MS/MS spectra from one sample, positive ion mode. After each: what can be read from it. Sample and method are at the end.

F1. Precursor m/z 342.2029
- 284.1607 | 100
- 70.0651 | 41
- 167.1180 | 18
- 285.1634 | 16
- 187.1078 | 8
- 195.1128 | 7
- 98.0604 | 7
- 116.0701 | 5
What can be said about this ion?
Assigned ions: 284.1607 C13H22N3O4+, 195.1128 C10H15N2O2+, 187.1078 C8H15N2O3+, 167.1180 C9H15N2O+, 98.0604 C5H8NO+, 70.0651 C4H8N+. Ion C16H28N3O5+, likely [M+H]+ of C16H27N3O5; structure open. (p = 0.88). Retention time: 275 s.

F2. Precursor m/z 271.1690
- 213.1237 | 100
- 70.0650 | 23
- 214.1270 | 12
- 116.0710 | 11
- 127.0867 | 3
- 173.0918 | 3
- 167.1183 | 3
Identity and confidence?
Low-mass fragments fit 70.0650 C4H8N+. Often a marker: 70.0650 (proline immonium); isomers are possible. No confident formula. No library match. Retention time: 240 s.

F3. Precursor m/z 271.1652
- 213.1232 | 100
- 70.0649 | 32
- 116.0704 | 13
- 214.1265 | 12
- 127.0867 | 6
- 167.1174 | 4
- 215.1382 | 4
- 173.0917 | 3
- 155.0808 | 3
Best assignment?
Ion C13H23N2O4+, likely [M+H]+ of C13H22N2O4; structure open. Class: Carboxylic acids and derivatives. (p = 0.71). Retention time: 220 s.
Ranked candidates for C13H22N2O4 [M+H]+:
- CC(=O)CC(C)(C)NCC(=O)N1CCCC1C(=O)O (in silico) 0.17
- not listed 0.83

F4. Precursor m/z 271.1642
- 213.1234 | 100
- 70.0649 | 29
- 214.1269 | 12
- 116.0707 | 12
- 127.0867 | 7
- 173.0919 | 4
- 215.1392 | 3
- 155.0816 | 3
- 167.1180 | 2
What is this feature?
Assigned ions: 213.1234 C10H17N2O3+, 70.0649 C4H8N+. Ion C13H23N2O4+, likely [M+H]+ of C13H22N2O4; structure open. Class: Carboxylic acids and derivatives. (p = 0.71). Retention time: 234 s.
Ranked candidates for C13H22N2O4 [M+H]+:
- CC(=O)CC(C)(C)NCC(=O)N1CCCC1C(=O)O (in silico) 0.17
- not listed 0.83

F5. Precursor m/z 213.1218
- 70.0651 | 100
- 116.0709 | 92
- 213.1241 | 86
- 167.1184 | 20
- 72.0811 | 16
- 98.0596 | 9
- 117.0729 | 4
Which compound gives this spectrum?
Assigned ions: 167.1184 C9H15N2O+, 116.0709 C5H10NO2+, 70.0651 C4H8N+. Tentatively Pro-Pro, O=C(O)C1CCCN1C(=O)C1CCCN1 or a related isomer (C10H16N2O3, [M+H]+). Class: Carboxylic acids and derivatives. (p = 0.56). Retention time: 234 s.
Ranked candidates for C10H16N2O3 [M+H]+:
- Pro-Pro, O=C(O)C1CCCN1C(=O)C1CCCN1 0.56
- not listed 0.44

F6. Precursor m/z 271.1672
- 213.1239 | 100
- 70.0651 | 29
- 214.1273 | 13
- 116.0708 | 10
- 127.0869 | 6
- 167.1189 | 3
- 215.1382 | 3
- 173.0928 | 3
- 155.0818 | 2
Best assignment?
Tentative composition C13H23N2O4+. Class: Carboxylic acids and derivatives. A better scan would help confirm this. (p = 0.70). Retention time: 225 s.
Ranked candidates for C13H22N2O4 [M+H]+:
- CC(=O)CC(C)(C)NCC(=O)N1CCCC1C(=O)O (in silico) 0.11
- not listed 0.89

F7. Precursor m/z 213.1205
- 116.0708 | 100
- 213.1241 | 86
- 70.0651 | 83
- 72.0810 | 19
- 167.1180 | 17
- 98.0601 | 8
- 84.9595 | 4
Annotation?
Assigned ions: 116.0708 C5H10NO2+, 72.0810 C4H10N+, 70.0651 C4H8N+. Ion C10H17N2O3+, likely [M+H]+ of C10H16N2O3; structure open. Class: Carboxylic acids and derivatives. (p = 0.76). Retention time: 229 s.

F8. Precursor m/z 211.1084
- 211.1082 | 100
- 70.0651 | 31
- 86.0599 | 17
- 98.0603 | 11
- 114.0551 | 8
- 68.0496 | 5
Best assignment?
Peaks explained: 114.0551 C5H8NO2+, 98.0603 C5H8NO+, 86.0599 C4H8NO+, 70.0651 C4H8N+, 68.0496 C4H6N+. Tentatively Cyclic-Pro-hyp, O=C1C2CC(O)CN2C(=O)C2CCCN12 or a related isomer (C10H14N2O3, [M+H]+). Class: Carboxylic acids and derivatives. (p = 0.61). Retention time: 263 s.
Ranked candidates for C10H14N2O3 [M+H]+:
- Cyclic-Pro-hyp, O=C1C2CC(O)CN2C(=O)C2CCCN12 0.61
- not listed 0.39

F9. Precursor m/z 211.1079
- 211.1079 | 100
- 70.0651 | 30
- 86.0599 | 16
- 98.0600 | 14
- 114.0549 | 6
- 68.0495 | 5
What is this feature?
Main product ions: 98.0600 C5H8NO+, 86.0599 C4H8NO+, 70.0651 C4H8N+. Tentatively Cyclic-Pro-hyp, O=C1C2CC(O)CN2C(=O)C2CCCN12 or a related isomer (C10H14N2O3, [M+H]+). Class: Carboxylic acids and derivatives. (p = 0.61). Retention time: 266 s.
Ranked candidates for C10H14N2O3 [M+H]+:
- Cyclic-Pro-hyp, O=C1C2CC(O)CN2C(=O)C2CCCN12 0.61
- not listed 0.39

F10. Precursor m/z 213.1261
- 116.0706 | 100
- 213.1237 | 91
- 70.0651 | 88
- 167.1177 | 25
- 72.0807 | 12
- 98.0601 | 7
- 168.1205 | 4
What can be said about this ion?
No confident formula. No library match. Retention time: 240 s.

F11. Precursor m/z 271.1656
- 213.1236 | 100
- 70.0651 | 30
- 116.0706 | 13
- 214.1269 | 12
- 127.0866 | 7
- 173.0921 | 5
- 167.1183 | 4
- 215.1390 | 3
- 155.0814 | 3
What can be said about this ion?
Ion C13H23N2O4+, likely [M+H]+ of C13H22N2O4; structure open. Class: Carboxylic acids and derivatives. (p = 0.71). Retention time: 218 s.
Ranked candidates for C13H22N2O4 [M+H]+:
- CC(=O)CC(C)(C)NCC(=O)N1CCCC1C(=O)O (in silico) 0.17
- not listed 0.83

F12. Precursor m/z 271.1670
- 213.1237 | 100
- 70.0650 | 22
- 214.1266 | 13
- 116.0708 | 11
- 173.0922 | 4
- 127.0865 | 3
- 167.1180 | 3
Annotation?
Assigned ions: 213.1237 C10H17N2O3+, 70.0650 C4H8N+. Ion C13H23N2O4+, likely [M+H]+ of C13H22N2O4; structure open. Class: Carboxylic acids and derivatives. (p = 0.71). Retention time: 238 s.
Ranked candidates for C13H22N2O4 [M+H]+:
- CC(=O)CC(C)(C)NCC(=O)N1CCCC1C(=O)O (in silico) 0.17
- not listed 0.83

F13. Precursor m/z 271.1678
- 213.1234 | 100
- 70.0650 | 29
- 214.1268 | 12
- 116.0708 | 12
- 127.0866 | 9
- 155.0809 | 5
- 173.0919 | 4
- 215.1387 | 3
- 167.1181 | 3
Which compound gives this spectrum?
Ion C13H23N2O4+, likely [M+H]+ of C13H22N2O4; structure open. Class: Carboxylic acids and derivatives. (p = 0.71). Retention time: 232 s.
Ranked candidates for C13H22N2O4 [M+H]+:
- CC(=O)CC(C)(C)NCC(=O)N1CCCC1C(=O)O (in silico) 0.17
- not listed 0.83

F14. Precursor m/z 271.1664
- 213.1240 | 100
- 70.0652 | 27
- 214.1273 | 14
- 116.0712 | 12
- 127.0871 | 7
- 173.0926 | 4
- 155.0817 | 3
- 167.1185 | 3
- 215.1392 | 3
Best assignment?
Main product ions: 213.1240 C10H17N2O3+, 70.0652 C4H8N+. Ion C13H23N2O4+, likely [M+H]+ of C13H22N2O4; structure open. Class: Carboxylic acids and derivatives. (p = 0.71). Retention time: 236 s.
Ranked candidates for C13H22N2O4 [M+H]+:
- CC(=O)CC(C)(C)NCC(=O)N1CCCC1C(=O)O (in silico) 0.17
- not listed 0.83

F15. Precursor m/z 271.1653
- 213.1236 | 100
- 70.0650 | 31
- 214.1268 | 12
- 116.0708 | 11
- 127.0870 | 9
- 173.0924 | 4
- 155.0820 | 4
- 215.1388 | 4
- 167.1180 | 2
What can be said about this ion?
Ion C13H23N2O4+, likely [M+H]+ of C13H22N2O4; structure open. Class: Carboxylic acids and derivatives. (p = 0.71). Retention time: 228 s.
Ranked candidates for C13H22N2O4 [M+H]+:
- CC(=O)CC(C)(C)NCC(=O)N1CCCC1C(=O)O (in silico) 0.17
- not listed 0.83

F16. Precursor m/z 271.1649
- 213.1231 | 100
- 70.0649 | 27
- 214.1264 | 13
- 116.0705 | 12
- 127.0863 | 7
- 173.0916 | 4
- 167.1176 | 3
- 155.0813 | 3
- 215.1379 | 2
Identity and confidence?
Ion C13H23N2O4+, likely [M+H]+ of C13H22N2O4; structure open. Class: Carboxylic acids and derivatives. (p = 0.71). Retention time: 221 s.
Ranked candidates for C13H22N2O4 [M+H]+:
- CC(=O)CC(C)(C)NCC(=O)N1CCCC1C(=O)O (in silico) 0.17
- not listed 0.83

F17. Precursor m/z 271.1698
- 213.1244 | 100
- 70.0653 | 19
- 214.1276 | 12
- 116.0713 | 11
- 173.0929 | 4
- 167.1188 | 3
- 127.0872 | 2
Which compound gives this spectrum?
Low-mass fragments fit 70.0653 C4H8N+. Often a marker: 70.0653 (proline immonium); isomers are possible. No confident formula. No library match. Retention time: 241 s.

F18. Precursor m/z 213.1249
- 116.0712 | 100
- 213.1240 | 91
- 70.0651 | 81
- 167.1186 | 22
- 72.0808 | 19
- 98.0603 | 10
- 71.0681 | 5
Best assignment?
Neutral losses: CH2O2 to 167.1186. Tentatively Pro-Pro, O=C(O)C1CCCN1C(=O)C1CCCN1 or a related isomer (C10H16N2O3, [M+H]+). Class: Carboxylic acids and derivatives. (p = 0.55). Retention time: 224 s.
Ranked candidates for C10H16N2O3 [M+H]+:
- Pro-Pro, O=C(O)C1CCCN1C(=O)C1CCCN1 0.55
- not listed 0.45

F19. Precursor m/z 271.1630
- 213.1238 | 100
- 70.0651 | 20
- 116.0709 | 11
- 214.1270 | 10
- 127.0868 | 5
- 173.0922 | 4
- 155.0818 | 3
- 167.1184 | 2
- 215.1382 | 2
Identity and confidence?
Tentative composition C13H23N2O4+. Class: Carboxylic acids and derivatives. A better scan would help confirm this. (p = 0.70). Retention time: 237 s.
Ranked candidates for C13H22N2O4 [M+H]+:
- CC(=O)CC(C)(C)NCC(=O)N1CCCC1C(=O)O (in silico) 0.11
- not listed 0.89

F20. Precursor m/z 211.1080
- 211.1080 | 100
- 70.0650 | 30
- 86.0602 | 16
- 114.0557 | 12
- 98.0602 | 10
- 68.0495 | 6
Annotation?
Fragment formulas: 114.0557 C5H8NO2+, 98.0602 C5H8NO+, 86.0602 C4H8NO+, 70.0650 C4H8N+. Tentatively Cyclic-Pro-hyp, O=C1C2CC(O)CN2C(=O)C2CCCN12 or a related isomer (C10H14N2O3, [M+H]+). Class: Carboxylic acids and derivatives. (p = 0.61). Retention time: 262 s.
Ranked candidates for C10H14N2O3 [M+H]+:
- Cyclic-Pro-hyp, O=C1C2CC(O)CN2C(=O)C2CCCN12 0.61
- not listed 0.39

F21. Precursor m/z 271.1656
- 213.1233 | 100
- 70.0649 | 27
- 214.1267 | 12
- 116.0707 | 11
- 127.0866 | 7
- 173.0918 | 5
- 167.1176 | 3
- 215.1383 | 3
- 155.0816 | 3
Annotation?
Ion C13H23N2O4+, likely [M+H]+ of C13H22N2O4; structure open. Class: Carboxylic acids and derivatives. (p = 0.71). Retention time: 223 s.
Ranked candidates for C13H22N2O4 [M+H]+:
- CC(=O)CC(C)(C)NCC(=O)N1CCCC1C(=O)O (in silico) 0.17
- not listed 0.83

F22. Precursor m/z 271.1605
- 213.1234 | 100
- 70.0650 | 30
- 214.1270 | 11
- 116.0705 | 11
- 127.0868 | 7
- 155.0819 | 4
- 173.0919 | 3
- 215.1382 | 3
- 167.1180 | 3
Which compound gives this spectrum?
Low-mass fragments fit 70.0650 C4H8N+. Often a marker: 70.0650 (proline immonium); isomers are possible. No confident formula. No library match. Retention time: 229 s.

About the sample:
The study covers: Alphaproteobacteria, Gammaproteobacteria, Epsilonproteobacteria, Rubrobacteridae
Acquired on: maXis
Preparation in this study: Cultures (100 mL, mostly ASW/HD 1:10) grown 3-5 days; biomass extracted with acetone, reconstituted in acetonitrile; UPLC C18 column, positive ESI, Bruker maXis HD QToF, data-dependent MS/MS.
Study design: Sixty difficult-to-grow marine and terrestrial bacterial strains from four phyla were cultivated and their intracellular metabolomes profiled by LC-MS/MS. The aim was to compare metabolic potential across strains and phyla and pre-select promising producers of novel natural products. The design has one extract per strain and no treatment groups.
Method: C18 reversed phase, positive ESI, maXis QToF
Extract: acetone extract of biomass
Material: bacterial cells
Study: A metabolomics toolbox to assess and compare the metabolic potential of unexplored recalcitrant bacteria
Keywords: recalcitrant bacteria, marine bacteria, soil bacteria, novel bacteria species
